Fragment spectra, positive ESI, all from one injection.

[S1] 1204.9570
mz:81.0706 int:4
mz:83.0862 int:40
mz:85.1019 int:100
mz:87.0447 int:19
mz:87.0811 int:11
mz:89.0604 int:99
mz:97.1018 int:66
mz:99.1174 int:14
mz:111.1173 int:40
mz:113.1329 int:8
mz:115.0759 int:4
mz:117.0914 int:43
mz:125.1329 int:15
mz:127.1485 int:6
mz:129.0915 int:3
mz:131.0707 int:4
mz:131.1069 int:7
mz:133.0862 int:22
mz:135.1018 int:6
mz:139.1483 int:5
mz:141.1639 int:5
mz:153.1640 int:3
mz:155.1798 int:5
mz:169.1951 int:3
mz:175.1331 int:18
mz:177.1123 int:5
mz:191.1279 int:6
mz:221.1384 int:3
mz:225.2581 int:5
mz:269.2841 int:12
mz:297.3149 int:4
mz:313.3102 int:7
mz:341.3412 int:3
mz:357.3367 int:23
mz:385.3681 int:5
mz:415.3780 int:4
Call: Tentative composition C64H134NO18+. Estimated probability 0.53. tR 12.0 min.
Peaks: 385.3681 C24H49O3+; 357.3367 C22H45O3+; 313.3102 C20H41O2+; 269.2841 C18H37O+; 225.2581 C16H33+; 191.1279 C9H19O4+; 175.1331 C9H19O3+; 155.1798 C11H23+; 141.1639 C10H21+; 139.1483 C10H19+; 135.1018 C6H15O3+; 131.1069 C7H15O2+; 131.0707 C6H11O3+; 127.1485 C9H19+; 125.1329 C9H17+; 117.0914 C6H13O2+; 113.1329 C8H17+; 111.1173 C8H15+; 99.1174 C7H15+; 97.1018 C7H13+; 87.0811 C5H11O+; 87.0447 C4H7O2+; 85.1019 C6H13+; 83.0862 C6H11+; 81.0706 C6H9+

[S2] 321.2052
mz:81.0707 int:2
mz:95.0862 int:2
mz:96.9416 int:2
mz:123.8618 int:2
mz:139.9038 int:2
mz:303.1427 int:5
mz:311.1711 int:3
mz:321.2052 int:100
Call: Tentative composition C17H30NaO4+. Another ion of the same compound would help confirm this. tR 9.0 min.

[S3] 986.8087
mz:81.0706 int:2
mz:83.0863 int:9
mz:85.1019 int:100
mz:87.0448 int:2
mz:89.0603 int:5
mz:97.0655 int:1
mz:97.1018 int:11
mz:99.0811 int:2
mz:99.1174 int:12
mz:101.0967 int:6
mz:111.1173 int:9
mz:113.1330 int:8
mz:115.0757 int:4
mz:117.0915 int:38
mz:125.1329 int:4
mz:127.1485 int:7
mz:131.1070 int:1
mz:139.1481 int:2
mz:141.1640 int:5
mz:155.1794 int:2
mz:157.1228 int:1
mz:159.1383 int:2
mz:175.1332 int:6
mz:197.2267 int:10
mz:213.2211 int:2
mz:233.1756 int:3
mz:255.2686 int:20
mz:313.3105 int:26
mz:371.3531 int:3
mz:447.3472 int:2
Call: Low-mass fragments fit 127.1485 C9H19+, 117.0915 C6H13O2+, 113.1330 C8H17+, 111.1173 C8H15+, 101.0967 C6H13O+, 99.1174 C7H15+, 97.1018 C7H13+, 85.1019 C6H13+, 83.0863 C6H11+. tR 10.7 min.

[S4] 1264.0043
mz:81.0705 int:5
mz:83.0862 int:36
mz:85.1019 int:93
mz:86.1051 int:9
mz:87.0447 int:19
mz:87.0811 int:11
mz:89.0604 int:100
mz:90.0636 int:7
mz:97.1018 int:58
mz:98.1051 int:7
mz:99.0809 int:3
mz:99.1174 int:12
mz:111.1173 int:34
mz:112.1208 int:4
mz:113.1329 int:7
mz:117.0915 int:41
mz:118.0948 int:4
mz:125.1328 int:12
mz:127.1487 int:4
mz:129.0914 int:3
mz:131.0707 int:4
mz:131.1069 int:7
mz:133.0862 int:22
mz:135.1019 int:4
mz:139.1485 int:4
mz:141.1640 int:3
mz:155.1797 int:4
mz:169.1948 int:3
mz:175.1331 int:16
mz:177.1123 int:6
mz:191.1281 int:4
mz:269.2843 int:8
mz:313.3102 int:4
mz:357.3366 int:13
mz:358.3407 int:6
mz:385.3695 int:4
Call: Low-mass fragments fit 133.0862 C6H13O3+, 131.1069 C7H15O2+, 125.1328 C9H17+, 117.0915 C6H13O2+, 113.1329 C8H17+, 111.1173 C8H15+, 99.1174 C7H15+, 97.1018 C7H13+, 89.0604 C4H9O2+, 87.0811 C5H11O+, 87.0447 C4H7O2+, 85.1019 C6H13+, 83.0862 C6H11+. Possible markers: 133.0862 (polyethylene glycol unit), 89.0604 (polyethylene glycol unit). tR 12.7 min.

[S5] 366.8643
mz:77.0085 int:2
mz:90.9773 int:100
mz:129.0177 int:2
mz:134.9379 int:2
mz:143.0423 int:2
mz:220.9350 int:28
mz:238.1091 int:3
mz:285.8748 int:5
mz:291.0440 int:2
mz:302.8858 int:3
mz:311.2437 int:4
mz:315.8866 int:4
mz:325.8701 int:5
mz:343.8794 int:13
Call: Likely inorganic or metal-containing ion. Estimated probability 0.80. tR 13.9 min.

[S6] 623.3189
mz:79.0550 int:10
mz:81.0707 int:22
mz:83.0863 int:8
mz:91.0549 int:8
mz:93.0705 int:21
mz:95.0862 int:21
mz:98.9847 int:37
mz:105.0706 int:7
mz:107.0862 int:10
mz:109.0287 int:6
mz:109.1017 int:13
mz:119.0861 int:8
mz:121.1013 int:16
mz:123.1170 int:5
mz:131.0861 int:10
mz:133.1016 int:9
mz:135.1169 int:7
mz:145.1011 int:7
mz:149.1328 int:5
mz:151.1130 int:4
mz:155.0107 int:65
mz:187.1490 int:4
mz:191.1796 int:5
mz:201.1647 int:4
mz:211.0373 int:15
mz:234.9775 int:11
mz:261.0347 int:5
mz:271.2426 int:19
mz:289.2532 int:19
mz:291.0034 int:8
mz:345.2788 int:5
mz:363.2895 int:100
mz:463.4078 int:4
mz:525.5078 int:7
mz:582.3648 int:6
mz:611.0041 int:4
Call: Probably LPI 20:3, C29H51O12P, as [M+H]+. Estimated probability 0.70. tR 9.2 min.
Peaks: 363.2895 C23H39O3+; 345.2788 C23H37O2+; 289.2532 C20H33O+; 271.2426 C20H31+; 211.0373 C6H12O6P+; 191.1796 C14H23+; 155.0107 C3H8O5P+; 151.1130 C10H15O+; 149.1328 C11H17+; 145.1011 C11H13+; 135.1169 C10H15+; 133.1016 C10H13+; 131.0861 C10H11+; 123.1170 C9H15+; 121.1013 C9H13+; 119.0861 C9H11+; 109.1017 C8H13+; 109.0287 C6H5O2+; 107.0862 C8H11+; 105.0706 C8H9+; 98.9847 H4O4P+; 95.0862 C7H11+; 93.0705 C7H9+; 91.0549 C7H7+; 83.0863 C6H11+; 81.0707 C6H9+; 79.0550 C6H7+

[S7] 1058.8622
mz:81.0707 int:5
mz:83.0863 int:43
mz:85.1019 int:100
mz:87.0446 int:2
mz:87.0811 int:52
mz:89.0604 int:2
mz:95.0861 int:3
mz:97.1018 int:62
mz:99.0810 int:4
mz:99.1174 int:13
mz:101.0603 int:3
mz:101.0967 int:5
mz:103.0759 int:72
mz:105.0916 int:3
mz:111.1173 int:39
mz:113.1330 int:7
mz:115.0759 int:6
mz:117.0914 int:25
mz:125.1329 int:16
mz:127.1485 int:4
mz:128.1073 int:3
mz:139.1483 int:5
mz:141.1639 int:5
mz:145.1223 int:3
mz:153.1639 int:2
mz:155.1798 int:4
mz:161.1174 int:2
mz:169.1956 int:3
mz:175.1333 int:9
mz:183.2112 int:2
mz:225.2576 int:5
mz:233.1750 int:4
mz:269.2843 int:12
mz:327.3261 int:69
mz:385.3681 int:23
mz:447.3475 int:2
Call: Low-mass fragments fit 139.1483 C10H19+, 125.1329 C9H17+, 117.0914 C6H13O2+, 115.0759 C6H11O2+, 113.1330 C8H17+, 111.1173 C8H15+, 103.0759 C5H11O2+, 99.1174 C7H15+, 97.1018 C7H13+, 87.0811 C5H11O+, 85.1019 C6H13+, 83.0863 C6H11+. tR 12.4 min.

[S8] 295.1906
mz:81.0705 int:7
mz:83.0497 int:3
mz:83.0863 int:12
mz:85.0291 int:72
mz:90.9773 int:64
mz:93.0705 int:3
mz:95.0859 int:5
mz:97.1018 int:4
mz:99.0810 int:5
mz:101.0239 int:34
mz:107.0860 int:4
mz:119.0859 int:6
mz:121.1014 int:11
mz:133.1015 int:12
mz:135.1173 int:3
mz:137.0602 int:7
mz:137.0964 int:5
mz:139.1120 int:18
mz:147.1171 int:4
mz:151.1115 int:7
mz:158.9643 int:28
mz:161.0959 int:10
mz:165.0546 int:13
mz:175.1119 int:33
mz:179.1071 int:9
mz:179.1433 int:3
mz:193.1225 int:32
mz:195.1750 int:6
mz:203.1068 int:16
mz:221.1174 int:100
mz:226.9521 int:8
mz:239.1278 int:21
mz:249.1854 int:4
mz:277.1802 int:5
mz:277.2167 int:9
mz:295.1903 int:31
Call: Likely formula C17H26O4 ([M+H]+, ion C17H27O4+). Estimated probability 0.84. tR 8.2 min.
Peaks: 295.1903 C17H27O4+ (precursor); 277.1802 C17H25O3+ (H2O lost); 249.1854 C16H25O2+ (CH2O2 lost); 239.1278 C13H19O4+ (C4H8 lost); 221.1174 C13H17O3+ (C4H10O lost); 195.1750 C13H23O+; 193.1225 C12H17O2+; 179.1071 C11H15O2+; 175.1119 C12H15O+; 165.0546 C9H9O3+; 161.0959 C11H13O+; 151.1115 C10H15O+; 139.1120 C9H15O+; 137.0964 C9H13O+; 137.0602 C8H9O2+; 133.1015 C10H13+; 121.1014 C9H13+; 119.0859 C9H11+; 107.0860 C8H11+; 101.0239 C4H5O3+; 99.0810 C6H11O+; 97.1018 C7H13+; 95.0859 C7H11+; 85.0291 C4H5O2+; 83.0863 C6H11+; 81.0705 C6H9+

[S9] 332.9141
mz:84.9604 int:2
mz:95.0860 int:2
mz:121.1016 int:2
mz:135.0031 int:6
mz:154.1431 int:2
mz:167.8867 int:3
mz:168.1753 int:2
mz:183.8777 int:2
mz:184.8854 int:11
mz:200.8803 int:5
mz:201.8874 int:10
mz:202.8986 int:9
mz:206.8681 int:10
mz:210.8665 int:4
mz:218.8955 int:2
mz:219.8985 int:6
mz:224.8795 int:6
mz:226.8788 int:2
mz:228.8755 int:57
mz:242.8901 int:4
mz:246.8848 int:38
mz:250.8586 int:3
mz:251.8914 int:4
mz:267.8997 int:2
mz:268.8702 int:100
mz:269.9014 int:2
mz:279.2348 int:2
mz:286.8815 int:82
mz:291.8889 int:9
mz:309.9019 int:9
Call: Likely inorganic or metal-containing ion. Estimated probability 0.80. tR 13.8 min.

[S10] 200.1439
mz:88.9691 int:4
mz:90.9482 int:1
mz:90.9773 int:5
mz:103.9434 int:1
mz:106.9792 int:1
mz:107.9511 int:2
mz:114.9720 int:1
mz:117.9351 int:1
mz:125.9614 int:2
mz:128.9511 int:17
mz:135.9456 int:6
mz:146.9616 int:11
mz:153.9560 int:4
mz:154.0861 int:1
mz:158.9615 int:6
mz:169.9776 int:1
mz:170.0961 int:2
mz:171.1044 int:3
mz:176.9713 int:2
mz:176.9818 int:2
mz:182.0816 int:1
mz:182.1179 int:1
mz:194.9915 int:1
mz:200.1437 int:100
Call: Likely inorganic or metal-containing ion. Estimated probability 0.80. tR 4.4 min.

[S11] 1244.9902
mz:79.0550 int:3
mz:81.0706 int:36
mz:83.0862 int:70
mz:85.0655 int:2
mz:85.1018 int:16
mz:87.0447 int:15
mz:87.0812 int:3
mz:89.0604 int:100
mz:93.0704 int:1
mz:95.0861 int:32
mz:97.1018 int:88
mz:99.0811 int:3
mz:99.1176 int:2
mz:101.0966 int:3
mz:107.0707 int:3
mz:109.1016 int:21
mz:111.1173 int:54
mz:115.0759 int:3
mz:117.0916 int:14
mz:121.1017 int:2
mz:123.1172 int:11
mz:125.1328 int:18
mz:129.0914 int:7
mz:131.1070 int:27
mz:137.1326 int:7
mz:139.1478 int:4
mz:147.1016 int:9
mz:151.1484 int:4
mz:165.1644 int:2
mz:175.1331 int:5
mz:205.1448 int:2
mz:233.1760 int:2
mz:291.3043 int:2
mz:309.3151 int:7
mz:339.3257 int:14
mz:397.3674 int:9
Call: Low-mass fragments fit 147.1016 C7H15O3+, 137.1326 C10H17+, 131.1070 C7H15O2+, 129.0914 C7H13O2+, 125.1328 C9H17+, 123.1172 C9H15+, 117.0916 C6H13O2+, 111.1173 C8H15+, 109.1016 C8H13+, 97.1018 C7H13+, 95.0861 C7H11+, 89.0604 C4H9O2+, 87.0447 C4H7O2+, 85.1018 C6H13+, 83.0862 C6H11+, 81.0706 C6H9+. Possible markers: 89.0604 (polyethylene glycol unit). tR 13.6 min.

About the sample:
Organism: Mus musculus
Instrument: Q Exactive
Preparation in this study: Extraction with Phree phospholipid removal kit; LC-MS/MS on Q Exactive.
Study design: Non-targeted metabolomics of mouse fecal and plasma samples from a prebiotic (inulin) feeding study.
Material: plasma
Extract: Phree phospholipid removal kit
Treatment: inulin prebiotic
Title: Plasma and Fecal Samples
MassIVE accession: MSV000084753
